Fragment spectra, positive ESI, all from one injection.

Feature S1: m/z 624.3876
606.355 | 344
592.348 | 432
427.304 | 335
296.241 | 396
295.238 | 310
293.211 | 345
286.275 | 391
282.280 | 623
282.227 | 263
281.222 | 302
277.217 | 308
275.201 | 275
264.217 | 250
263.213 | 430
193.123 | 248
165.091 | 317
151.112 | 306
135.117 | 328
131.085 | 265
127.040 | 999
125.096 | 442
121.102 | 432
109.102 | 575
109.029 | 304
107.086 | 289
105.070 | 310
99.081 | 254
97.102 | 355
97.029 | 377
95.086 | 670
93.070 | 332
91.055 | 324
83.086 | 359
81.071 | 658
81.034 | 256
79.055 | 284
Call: Small ions: 151.112 C10H15O+, 135.117 C10H15+, 131.085 C10H11+, 127.040 C6H7O3+, 121.102 C9H13+, 109.102 C8H13+, 107.086 C8H11+, 105.070 C8H9+, 99.081 C6H11O+, 97.102 C7H13+, 97.029 C5H5O2+, 95.086 C7H11+, 93.070 C7H9+, 91.055 C7H7+, 83.086 C6H11+, 81.071 C6H9+, 81.034 C5H5O+, 79.055 C6H7+. Commonly read as 91.055 (benzyl or tropylium), though other structures fit. RT = 524 s

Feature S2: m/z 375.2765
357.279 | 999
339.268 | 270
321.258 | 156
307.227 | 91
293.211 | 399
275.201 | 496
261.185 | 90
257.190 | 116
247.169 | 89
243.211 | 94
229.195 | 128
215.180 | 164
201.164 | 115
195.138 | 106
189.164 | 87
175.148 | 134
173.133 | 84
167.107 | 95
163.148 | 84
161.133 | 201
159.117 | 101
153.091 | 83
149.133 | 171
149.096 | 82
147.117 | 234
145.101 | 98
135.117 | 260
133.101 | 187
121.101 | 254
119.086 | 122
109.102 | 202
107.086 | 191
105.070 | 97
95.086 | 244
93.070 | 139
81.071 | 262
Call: Small ions: 173.133 C13H17+, 163.148 C12H19+, 161.133 C12H17+, 159.117 C12H15+, 149.133 C11H17+, 147.117 C11H15+, 145.101 C11H13+, 135.117 C10H15+, 133.101 C10H13+, 121.101 C9H13+, 119.086 C9H11+, 109.102 C8H13+, 107.086 C8H11+, 105.070 C8H9+, 95.086 C7H11+, 93.070 C7H9+, 81.071 C6H9+. RT = 516 s

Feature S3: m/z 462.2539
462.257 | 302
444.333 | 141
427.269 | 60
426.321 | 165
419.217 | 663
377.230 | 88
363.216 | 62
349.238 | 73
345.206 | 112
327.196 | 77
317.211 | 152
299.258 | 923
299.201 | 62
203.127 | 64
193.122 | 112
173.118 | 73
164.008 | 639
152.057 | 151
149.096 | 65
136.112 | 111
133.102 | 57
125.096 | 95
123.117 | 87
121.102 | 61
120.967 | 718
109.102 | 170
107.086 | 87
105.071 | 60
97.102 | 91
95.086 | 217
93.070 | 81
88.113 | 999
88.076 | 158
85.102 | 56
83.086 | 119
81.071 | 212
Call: Small ions: 136.112 C9H14N+, 133.102 C10H13+, 123.117 C9H15+, 121.102 C9H13+, 109.102 C8H13+, 107.086 C8H11+, 105.071 C8H9+, 97.102 C7H13+, 95.086 C7H11+, 93.070 C7H9+, 88.113 C5H14N+, 88.076 C4H10NO+, 85.102 C6H13+, 83.086 C6H11+, 81.071 C6H9+. RT = 515 s

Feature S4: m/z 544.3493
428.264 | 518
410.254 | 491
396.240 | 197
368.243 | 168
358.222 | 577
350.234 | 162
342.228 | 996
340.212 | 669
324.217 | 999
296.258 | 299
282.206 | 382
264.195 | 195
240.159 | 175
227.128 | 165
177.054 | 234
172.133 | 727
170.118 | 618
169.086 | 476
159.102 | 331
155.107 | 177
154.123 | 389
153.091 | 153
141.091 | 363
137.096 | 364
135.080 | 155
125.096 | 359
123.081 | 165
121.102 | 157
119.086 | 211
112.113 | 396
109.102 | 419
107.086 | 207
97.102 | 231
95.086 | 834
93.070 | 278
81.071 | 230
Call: Likely formula C28H49NO9 ([M+H]+, ion C28H50NO9+). (p = 0.82). RT = 528 s.
Fragment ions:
  81.071: C6H9+
  93.070: C7H9+
  95.086: C7H11+
  97.102: C7H13+
  107.086: C8H11+
  109.102: C8H13+
  112.113: C7H14N+
  119.086: C9H11+
  121.102: C9H13+
  123.081: C8H11O+
  125.096: C8H13O+
  135.080: C9H11O+
  137.096: C9H13O+
  141.091: C8H13O2+
  153.091: C9H13O2+
  154.123: C9H16NO+
  155.107: C9H15O2+
  159.102: C8H15O3+
  169.086: C9H13O3+
  170.118: C9H16NO2+
  172.133: C9H18NO2+
  177.054: C10H9O3+
  227.128: C12H19O4+
  240.159: C13H22NO3+
  264.195: C16H26NO2+
  282.206: C16H28NO3+
  296.258: C18H34NO2+
  324.217: C18H30NO4+
  340.212: C18H30NO5+
  342.228: C18H32NO5+
  350.234: C20H32NO4+ (C8H18O5 lost)
  358.222: C18H32NO6+ (C10H18O3 lost)
  368.243: C20H34NO5+ (C8H16O4 lost)
  396.240: C21H34NO6+ (C7H16O3 lost)
  410.254: C22H36NO6+ (C6H14O3 lost)
  428.264: C22H38NO7+ (C6H12O2 lost)

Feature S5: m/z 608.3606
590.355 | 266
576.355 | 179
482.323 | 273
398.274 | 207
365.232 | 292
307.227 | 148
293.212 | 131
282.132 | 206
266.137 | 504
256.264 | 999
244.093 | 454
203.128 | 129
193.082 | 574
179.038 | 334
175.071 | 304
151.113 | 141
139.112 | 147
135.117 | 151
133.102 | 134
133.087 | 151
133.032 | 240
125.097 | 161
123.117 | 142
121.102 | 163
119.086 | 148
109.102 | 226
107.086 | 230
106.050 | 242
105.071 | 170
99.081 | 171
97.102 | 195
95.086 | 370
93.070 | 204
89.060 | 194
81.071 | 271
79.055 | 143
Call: Small ions: 151.113 C10H15O+, 135.117 C10H15+, 133.102 C10H13+, 133.087 C6H13O3+, 125.097 C8H13O+, 123.117 C9H15+, 121.102 C9H13+, 119.086 C9H11+, 109.102 C8H13+, 107.086 C8H11+, 106.050 C3H8NO3+, 105.071 C8H9+, 99.081 C6H11O+, 97.102 C7H13+, 95.086 C7H11+, 93.070 C7H9+, 89.060 C4H9O2+, 81.071 C6H9+, 79.055 C6H7+. Commonly read as 133.087 (polyethylene glycol unit), 89.060 (polyethylene glycol unit), though other structures fit. RT = 549 s

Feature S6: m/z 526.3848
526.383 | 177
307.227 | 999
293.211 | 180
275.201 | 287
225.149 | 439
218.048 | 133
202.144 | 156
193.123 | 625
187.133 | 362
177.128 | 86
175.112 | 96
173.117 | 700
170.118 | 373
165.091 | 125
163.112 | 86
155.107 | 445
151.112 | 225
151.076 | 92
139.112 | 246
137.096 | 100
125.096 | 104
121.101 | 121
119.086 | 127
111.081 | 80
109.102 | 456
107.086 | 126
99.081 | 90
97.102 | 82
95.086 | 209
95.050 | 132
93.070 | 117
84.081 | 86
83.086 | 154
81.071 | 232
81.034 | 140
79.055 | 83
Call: Small ions: 121.101 C9H13+, 119.086 C9H11+, 111.081 C7H11O+, 109.102 C8H13+, 107.086 C8H11+, 99.081 C6H11O+, 97.102 C7H13+, 95.086 C7H11+, 95.050 C6H7O+, 93.070 C7H9+, 84.081 C5H10N+, 83.086 C6H11+, 81.071 C6H9+, 81.034 C5H5O+, 79.055 C6H7+. Formula candidates: C28H52N3O6+, score 0.23. RT = 551 s

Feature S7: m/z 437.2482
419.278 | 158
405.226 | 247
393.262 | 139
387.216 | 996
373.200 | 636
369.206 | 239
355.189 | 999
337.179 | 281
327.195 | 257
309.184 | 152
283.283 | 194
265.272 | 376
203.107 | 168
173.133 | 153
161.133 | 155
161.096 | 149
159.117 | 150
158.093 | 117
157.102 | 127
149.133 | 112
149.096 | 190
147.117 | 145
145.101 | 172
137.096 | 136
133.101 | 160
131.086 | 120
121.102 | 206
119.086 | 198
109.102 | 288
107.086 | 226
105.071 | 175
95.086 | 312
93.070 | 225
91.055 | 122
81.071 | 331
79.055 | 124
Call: Small ions: 173.133 C13H17+, 161.133 C12H17+, 159.117 C12H15+, 157.102 C12H13+, 149.133 C11H17+, 147.117 C11H15+, 145.101 C11H13+, 133.101 C10H13+, 131.086 C10H11+, 121.102 C9H13+, 119.086 C9H11+, 109.102 C8H13+, 107.086 C8H11+, 105.071 C8H9+, 95.086 C7H11+, 93.070 C7H9+, 91.055 C7H7+, 81.071 C6H9+, 79.055 C6H7+. RT = 535 s

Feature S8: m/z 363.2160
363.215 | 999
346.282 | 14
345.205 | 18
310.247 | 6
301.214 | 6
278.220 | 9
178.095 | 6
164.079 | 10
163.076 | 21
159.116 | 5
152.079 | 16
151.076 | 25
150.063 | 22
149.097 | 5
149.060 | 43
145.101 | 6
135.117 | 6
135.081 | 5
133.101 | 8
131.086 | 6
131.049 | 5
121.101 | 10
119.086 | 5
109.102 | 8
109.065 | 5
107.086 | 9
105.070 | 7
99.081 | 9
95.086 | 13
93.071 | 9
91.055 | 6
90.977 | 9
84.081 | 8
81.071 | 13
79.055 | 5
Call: Small ions: 159.116 C12H15+, 149.097 C10H13O+, 145.101 C11H13+, 135.117 C10H15+, 135.081 C9H11O+, 133.101 C10H13+, 131.086 C10H11+, 121.101 C9H13+, 119.086 C9H11+, 109.102 C8H13+, 109.065 C7H9O+, 107.086 C8H11+, 105.070 C8H9+, 95.086 C7H11+, 93.071 C7H9+, 91.055 C7H7+, 84.081 C5H10N+, 81.071 C6H9+, 79.055 C6H7+. Commonly read as 84.081 (lysine or pipecolate immonium), though other structures fit. RT = 531 s

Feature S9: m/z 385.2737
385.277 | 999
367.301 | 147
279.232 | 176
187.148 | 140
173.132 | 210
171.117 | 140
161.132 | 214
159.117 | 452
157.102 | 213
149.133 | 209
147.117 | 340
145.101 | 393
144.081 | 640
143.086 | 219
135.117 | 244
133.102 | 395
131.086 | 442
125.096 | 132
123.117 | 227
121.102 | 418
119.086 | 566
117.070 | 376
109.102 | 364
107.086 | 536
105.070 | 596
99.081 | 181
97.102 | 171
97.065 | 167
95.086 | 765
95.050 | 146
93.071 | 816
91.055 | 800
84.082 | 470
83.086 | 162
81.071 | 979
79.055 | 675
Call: Small ions: 173.132 C13H17+, 171.117 C13H15+, 161.132 C12H17+, 159.117 C12H15+, 157.102 C12H13+, 149.133 C11H17+, 147.117 C11H15+, 145.101 C11H13+, 144.081 C10H10N+, 143.086 C11H11+, 135.117 C10H15+, 133.102 C10H13+, 131.086 C10H11+, 123.117 C9H15+, 121.102 C9H13+, 119.086 C9H11+, 117.070 C9H9+, 109.102 C8H13+, 107.086 C8H11+, 105.070 C8H9+, 99.081 C6H11O+, 97.102 C7H13+, 97.065 C6H9O+, 95.086 C7H11+, 95.050 C6H7O+, 93.071 C7H9+, 91.055 C7H7+, 84.082 C5H10N+, 83.086 C6H11+, 81.071 C6H9+, 79.055 C6H7+. Commonly read as 91.055 (benzyl or tropylium), 84.082 (lysine or pipecolate immonium), though other structures fit. RT = 550 s

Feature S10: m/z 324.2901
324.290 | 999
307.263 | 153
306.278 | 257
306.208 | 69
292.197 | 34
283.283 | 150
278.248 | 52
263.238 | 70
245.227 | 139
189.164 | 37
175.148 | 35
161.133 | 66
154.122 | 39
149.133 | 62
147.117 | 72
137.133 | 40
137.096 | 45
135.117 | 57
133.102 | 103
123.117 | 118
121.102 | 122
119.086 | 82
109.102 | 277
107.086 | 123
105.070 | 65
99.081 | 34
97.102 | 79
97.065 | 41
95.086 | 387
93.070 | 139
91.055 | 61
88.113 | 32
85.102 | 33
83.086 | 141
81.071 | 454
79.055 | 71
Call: Likely formula C20H37NO2 ([M+H]+, ion C20H38NO2+). (p = 0.95). RT = 525 s.
Fragment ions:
  79.055: C6H7+
  81.071: C6H9+
  83.086: C6H11+
  85.102: C6H13+
  88.113: C5H14N+
  91.055: C7H7+
  93.070: C7H9+
  95.086: C7H11+
  97.065: C6H9O+
  97.102: C7H13+
  99.081: C6H11O+
  105.070: C8H9+
  107.086: C8H11+
  109.102: C8H13+
  119.086: C9H11+
  121.102: C9H13+
  123.117: C9H15+
  133.102: C10H13+ (C10H25NO2 lost)
  135.117: C10H15+ (C10H23NO2 lost)
  137.096: C9H13O+ (C11H25NO lost)
  137.133: C10H17+ (C10H21NO2 lost)
  147.117: C11H15+ (C9H23NO2 lost)
  149.133: C11H17+ (C9H21NO2 lost)
  154.122: C9H16NO+ (C11H22O lost)
  161.133: C12H17+ (C8H21NO2 lost)
  175.148: C13H19+ (C7H19NO2 lost)
  245.227: C18H29+ (C2H9NO2 lost)
  263.238: C18H31O+ (C2H7NO lost)
  278.248: C18H32NO+ (C2H6O lost)
  306.278: C20H36NO+ (H2O lost)
  307.263: C20H35O2+ (NH3 lost)
  324.290: precursor

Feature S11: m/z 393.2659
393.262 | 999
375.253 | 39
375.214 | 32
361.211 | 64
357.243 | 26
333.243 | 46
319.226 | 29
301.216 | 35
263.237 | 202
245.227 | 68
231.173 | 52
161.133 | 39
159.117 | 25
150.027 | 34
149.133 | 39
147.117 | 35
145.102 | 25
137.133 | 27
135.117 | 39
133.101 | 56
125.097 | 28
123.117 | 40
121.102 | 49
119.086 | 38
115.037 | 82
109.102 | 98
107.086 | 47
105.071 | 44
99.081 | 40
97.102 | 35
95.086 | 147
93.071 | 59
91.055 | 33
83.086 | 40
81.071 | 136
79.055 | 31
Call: Formula candidates: C23H37O5+, score 0.71; C24H33N4O+, score 0.13. If C23H37O5+: peaks explained: 375.253 C23H35O4+, 357.243 C23H33O3+, 333.243 C21H33O3+, 319.226 C20H31O3+, 301.216 C20H29O2+, 263.237 C18H31O+, 245.227 C18H29+, 161.133 C12H17+, 159.117 C12H15+, 149.133 C11H17+, 147.117 C11H15+, 145.102 C11H13+, 137.133 C10H17+, 135.117 C10H15+, 133.101 C10H13+, 125.097 C8H13O+, 123.117 C9H15+, 121.102 C9H13+, 119.086 C9H11+, 109.102 C8H13+, 107.086 C8H11+, 105.071 C8H9+, 99.081 C6H11O+, 97.102 C7H13+, 95.086 C7H11+, 93.071 C7H9+, 91.055 C7H7+, 83.086 C6H11+, 81.071 C6H9+, 79.055 C6H7+. RT = 536 s

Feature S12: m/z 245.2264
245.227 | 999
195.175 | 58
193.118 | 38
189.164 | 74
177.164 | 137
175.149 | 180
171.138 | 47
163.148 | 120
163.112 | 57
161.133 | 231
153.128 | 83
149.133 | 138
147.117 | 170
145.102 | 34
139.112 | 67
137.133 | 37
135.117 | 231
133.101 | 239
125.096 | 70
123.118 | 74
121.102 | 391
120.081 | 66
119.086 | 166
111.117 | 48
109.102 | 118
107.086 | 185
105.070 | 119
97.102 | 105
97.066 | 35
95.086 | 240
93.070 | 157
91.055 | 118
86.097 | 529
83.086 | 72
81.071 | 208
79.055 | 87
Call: Neutral losses: C4H8 to 189.164, C5H8 to 177.164. Small ions: 163.148 C12H19+, 161.133 C12H17+, 149.133 C11H17+, 147.117 C11H15+, 145.102 C11H13+, 137.133 C10H17+, 135.117 C10H15+, 133.101 C10H13+, 123.118 C9H15+, 121.102 C9H13+, 119.086 C9H11+, 111.117 C8H15+, 109.102 C8H13+, 107.086 C8H11+, 105.070 C8H9+, 97.102 C7H13+, 95.086 C7H11+, 93.070 C7H9+, 91.055 C7H7+, 83.086 C6H11+, 81.071 C6H9+, 79.055 C6H7+. Commonly read as 91.055 (benzyl or tropylium), though other structures fit. RT = 539 s

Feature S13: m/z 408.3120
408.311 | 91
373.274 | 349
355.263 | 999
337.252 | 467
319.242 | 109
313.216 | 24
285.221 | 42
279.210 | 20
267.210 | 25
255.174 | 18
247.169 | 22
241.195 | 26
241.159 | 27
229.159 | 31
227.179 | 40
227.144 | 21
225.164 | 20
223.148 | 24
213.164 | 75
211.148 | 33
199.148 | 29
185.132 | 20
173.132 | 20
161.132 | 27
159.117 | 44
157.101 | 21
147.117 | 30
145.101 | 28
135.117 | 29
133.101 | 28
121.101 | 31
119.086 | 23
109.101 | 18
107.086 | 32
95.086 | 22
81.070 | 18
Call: [M+NH4]+ of C24H38O4; a weak lead is 7alpha-hydroxy-3-oxo-5beta-cholan-24-oate, CC(CCC(=O)O)C1CCC2C3C(O)CC4CC(=O)CCC4(C)C3CCC12C or something close to it. (p = 0.68). RT = 520 s.
Possible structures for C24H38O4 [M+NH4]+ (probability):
  Apocholic acid, CC(CCC(=O)O)C1CCC2=C3CCC4CC(O)CCC4(C)C3CC(O)C21C: 30%
  7alpha-hydroxy-3-oxo-5beta-cholan-24-oate, CC(CCC(=O)O)C1CCC2C3C(O)CC4CC(=O)CCC4(C)C3CCC12C: 12%
  other: 58%
Fragment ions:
  159.117: C12H15+
  213.164: C16H21+ (C8H21NO4 lost)
  319.242: C24H31+ (H11NO4 lost)
  337.252: C24H33O+ (H9NO3 lost)
  355.263: C24H35O2+ (2 H2O + NH3 lost)
  373.274: C24H37O3+ (H2O + NH3 lost)
  408.311: precursor

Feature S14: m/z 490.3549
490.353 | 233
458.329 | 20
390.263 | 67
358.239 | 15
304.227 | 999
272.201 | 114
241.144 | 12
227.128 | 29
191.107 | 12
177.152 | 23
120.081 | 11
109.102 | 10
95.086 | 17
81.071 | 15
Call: Formula candidates: C29H48NO5+, score 0.45. RT = 543 s

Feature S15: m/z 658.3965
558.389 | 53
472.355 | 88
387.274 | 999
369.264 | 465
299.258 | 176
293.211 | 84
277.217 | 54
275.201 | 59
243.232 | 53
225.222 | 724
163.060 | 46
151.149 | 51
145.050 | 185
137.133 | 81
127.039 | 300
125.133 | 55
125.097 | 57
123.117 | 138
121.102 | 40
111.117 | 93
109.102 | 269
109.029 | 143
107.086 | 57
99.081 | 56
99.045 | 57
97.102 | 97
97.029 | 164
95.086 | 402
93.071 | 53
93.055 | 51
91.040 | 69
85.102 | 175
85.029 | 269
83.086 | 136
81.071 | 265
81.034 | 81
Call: Ion formula probably C30H60NO14+. (p = 0.56). RT = 543 s.
Fragment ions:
  81.034: C5H5O+
  81.071: C6H9+
  83.086: C6H11+
  85.029: C4H5O2+
  85.102: C6H13+
  91.040: C3H7O3+
  93.055: C3H9O3+
  93.071: C7H9+
  95.086: C7H11+
  97.029: C5H5O2+
  97.102: C7H13+
  99.045: C5H7O2+
  99.081: C6H11O+
  107.086: C8H11+
  109.029: C6H5O2+
  109.102: C8H13+
  111.117: C8H15+
  121.102: C9H13+
  123.117: C9H15+
  125.097: C8H13O+
  125.133: C9H17+
  127.039: C6H7O3+
  137.133: C10H17+
  145.050: C6H9O4+
  151.149: C11H19+
  163.060: C6H11O5+
  225.222: C15H29O+
  243.232: C15H31O2+
  275.201: C18H27O2+
  277.217: C18H29O2+
  293.211: C18H29O3+
  299.258: C18H35O3+
  387.274: C21H39O6+
  558.389: C26H56NO11+ (C4H4O3 lost)

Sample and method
Organism: Mus musculus
Acquired on: Q Exactive
Preparation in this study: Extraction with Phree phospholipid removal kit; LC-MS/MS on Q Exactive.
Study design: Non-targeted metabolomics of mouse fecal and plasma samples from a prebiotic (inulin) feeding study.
Extract: Phree phospholipid removal kit
Treatment: inulin prebiotic
Material: feces
Project: Plasma and Fecal Samples
Keywords: metabolomics, plasma
